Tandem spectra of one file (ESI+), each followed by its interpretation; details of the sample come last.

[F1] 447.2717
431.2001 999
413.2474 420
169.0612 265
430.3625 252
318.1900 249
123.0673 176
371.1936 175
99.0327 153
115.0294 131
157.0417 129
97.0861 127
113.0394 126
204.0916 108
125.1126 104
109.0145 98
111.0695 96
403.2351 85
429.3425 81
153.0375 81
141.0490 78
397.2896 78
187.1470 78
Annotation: Small ions: 169.0612 C7H9N2O3+, 113.0394 C9H5+. tR 0.2 min.

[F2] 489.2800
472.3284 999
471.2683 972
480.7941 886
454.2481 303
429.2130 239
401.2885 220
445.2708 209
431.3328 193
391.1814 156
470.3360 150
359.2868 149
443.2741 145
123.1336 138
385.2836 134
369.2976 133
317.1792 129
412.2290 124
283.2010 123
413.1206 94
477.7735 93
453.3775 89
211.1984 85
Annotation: Precursor loses H2O to 471.2683, CH2O2 to 443.2741. tR 1.4 min.

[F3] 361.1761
329.1503 999 C18H21N2O4+
297.1242 882 C17H17N2O3+
314.1267 475 C17H18N2O4+•
316.1425 427 C17H20N2O4+•
361.1765 245 C19H25N2O5+ precursor
301.1190 210 C16H17N2O4+
210.1130 150 C11H16NO3+
253.1341 105 C16H17N2O+
269.1293 93 C16H17N2O2+
166.0866 76 C9H12NO2+
226.1080 64 C11H16NO4+
152.0710 60 C8H10NO2+
237.1026 53
268.1211 52
279.1137 36
285.1606 34
256.1212 30
311.1399 27
255.1133 27
296.1171 26
257.1293 22
254.1051 22
Annotation: Ion C19H25N2O5+, likely [M+H]+ of C19H24N2O5; structure open. tR 2.4 min.

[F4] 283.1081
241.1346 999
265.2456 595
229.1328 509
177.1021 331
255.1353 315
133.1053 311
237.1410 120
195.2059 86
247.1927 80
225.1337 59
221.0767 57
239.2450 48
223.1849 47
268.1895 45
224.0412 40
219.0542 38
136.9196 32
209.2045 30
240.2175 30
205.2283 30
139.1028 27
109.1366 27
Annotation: Ion formula probably C16H15N2O3+. This ion alone may not settle the call. Much of the strong signal is not assigned to this ion. tR 2.4 min.

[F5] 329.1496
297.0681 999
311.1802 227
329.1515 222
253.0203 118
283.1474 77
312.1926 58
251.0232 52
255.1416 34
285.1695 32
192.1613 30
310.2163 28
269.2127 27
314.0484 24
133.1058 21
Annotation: The ion is C18H21N2O4+. A better scan would help confirm this. Much of the strong signal is not assigned to this ion. tR 2.5 min.

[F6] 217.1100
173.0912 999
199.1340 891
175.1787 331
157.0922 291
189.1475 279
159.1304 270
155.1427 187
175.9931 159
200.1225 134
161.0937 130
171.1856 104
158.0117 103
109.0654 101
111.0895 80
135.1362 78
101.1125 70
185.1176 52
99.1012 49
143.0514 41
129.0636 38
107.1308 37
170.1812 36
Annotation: Small ions: 109.0654 C7H9O+. tR 2.8 min.

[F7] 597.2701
597.2725 999 C34H37N4O6+ precursor
311.1400 388 C18H19N2O3+
297.1243 387 C17H17N2O3+
313.1556 36 C18H21N2O3+
299.1399 35 C17H19N2O3+
579.2615 32 C34H35N4O5+
523.2353 23 C31H31N4O4+
537.2512 22 C32H33N4O4+
524.2412 21
285.1243 18 C16H17N2O3+
569.2773 17 C33H37N4O5+
580.2463 14
279.1138 14
465.2305 13
253.1339 12
538.2545 11
565.2466 11
582.2459 10
123.0418 9
510.2277 9
505.2247 8
553.2836 8
Annotation: Ion C34H37N4O6+, likely [M+H]+ of C34H36N4O6; structure open. Likely class: Tetrapyrroles and derivatives. tR 3.1 min.
Candidates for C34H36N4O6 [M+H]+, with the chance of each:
C=CC1=C(C)C(C=c2[nH]c(=Cc3[nH]c(C=C4NC(=O)C(C)=C4C=C)c(C)c3CCC(=O)O)c(CCC(=O)OC)c2C)=NC1=O (in silico) 5%
C=CC1=C(C)C(C=c2[nH]c(=Cc3[nH]c(C=C4NC(=O)C(C)=C4C=C)c(C)c3CCC(=O)OC)c(CCC(=O)O)c2C)=NC1=O (in silico) 5%
not listed 90%

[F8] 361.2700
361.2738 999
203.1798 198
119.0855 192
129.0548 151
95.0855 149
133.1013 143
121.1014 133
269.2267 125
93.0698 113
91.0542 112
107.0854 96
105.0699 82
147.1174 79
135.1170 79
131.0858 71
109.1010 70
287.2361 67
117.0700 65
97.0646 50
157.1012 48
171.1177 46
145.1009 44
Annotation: Small ions: 171.1177 C13H15+, 157.1012 C12H13+, 147.1174 C11H15+, 145.1009 C11H13+, 135.1170 C10H15+, 133.1013 C10H13+, 131.0858 C10H11+, 129.0548 C6H9O3+, 121.1014 C9H13+, 119.0855 C9H11+, 117.0700 C9H9+, 109.1010 C8H13+, 107.0854 C8H11+, 105.0699 C8H9+, 95.0855 C7H11+, 93.0698 C7H9+, 91.0542 C7H7+. Candidate ion formulas, none certain: C18H37N2O5+ 0.32. tR 5.4 min.

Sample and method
Species: Homo sapiens
MS platform: LTQ Velos ETD
Study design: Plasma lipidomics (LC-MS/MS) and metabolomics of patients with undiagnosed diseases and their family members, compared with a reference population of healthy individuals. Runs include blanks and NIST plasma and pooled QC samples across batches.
Material: blood plasma
Method: LC-MS/MS lipidomics, positive mode
Data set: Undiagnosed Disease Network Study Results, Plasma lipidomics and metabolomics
